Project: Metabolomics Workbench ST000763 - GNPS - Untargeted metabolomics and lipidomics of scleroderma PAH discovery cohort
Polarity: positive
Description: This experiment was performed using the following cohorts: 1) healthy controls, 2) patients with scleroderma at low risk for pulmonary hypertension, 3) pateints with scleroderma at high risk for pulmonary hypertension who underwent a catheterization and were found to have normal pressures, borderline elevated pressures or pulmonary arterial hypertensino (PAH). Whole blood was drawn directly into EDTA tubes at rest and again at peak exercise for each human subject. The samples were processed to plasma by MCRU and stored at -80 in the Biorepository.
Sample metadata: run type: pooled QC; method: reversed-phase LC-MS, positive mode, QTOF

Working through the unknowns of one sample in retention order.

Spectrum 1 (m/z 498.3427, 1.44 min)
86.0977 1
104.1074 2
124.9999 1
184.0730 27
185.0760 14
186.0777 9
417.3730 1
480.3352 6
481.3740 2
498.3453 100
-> Losses from the precursor: H2O to 480.3352. By mass alone: 104.1074 C5H14NO+.

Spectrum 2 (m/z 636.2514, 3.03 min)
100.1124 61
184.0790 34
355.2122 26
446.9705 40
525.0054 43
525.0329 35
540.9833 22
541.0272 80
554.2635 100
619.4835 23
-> By mass alone: 100.1124 C6H14N+.

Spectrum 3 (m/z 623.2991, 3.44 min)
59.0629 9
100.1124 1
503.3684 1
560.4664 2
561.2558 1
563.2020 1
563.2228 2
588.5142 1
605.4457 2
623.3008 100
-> By mass alone: 100.1124 C6H14N+.

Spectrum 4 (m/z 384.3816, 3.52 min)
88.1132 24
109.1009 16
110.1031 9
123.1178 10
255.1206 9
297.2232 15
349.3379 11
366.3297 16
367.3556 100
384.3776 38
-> Tentative composition C24H50NO2+.
Peak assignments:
- 109.1009 C8H13+
- 123.1178 C9H15+
- 367.3556 C24H47O2+ loss of NH3

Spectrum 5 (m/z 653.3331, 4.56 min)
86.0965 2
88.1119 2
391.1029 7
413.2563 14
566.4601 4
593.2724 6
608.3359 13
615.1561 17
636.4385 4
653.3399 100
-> By mass alone: 88.1119 C5H14N+, 86.0965 C5H12N+.

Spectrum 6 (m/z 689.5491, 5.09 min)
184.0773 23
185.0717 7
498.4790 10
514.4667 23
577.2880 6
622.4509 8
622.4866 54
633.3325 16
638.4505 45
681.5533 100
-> Tentative composition C38H76N2O6P+. The selected precursor is its M+2 isotope peak.

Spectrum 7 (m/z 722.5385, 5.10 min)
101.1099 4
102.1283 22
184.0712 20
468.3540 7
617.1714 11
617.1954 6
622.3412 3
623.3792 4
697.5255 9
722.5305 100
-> By mass alone: 102.1283 C6H16N+.

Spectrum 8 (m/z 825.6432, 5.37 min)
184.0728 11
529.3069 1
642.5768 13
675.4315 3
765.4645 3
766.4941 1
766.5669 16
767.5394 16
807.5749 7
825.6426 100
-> Tentative composition C45H91N2NaO7P+. This ion alone may not settle the call.

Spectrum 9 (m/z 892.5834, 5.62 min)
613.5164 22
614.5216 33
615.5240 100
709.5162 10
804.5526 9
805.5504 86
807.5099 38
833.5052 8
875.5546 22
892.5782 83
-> Tentative composition C46H85NO13P+. The selected precursor is its M+2 isotope peak.

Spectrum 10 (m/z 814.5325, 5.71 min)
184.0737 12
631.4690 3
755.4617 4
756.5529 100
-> Tentative composition C45H78NNaO8P+. This ion alone may not settle the call.

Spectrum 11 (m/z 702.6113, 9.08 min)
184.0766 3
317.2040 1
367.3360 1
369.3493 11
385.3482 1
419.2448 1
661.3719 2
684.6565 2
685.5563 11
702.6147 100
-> Not annotated.

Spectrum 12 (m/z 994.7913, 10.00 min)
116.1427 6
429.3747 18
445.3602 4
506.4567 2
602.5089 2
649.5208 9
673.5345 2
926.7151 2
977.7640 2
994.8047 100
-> Losses from the precursor: NH3 to 977.7640. By mass alone: 116.1427 C7H18N+.

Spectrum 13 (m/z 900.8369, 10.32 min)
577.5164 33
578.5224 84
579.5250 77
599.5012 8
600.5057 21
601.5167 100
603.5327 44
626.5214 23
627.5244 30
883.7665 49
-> Tentative composition C58H110NO5+. This ion alone may not settle the call.
Peak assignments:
- 577.5164 C37H69O4+
- 601.5167 C39H69O4+
- 603.5327 C39H71O4+

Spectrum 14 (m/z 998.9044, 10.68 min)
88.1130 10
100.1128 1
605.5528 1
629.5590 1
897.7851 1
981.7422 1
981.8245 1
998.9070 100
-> By mass alone: 100.1128 C6H14N+, 88.1130 C5H14N+.

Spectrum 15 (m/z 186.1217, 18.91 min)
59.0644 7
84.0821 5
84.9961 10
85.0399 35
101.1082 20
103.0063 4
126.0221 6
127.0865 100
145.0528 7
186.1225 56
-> By mass alone: 101.1082 C5H13N2+.
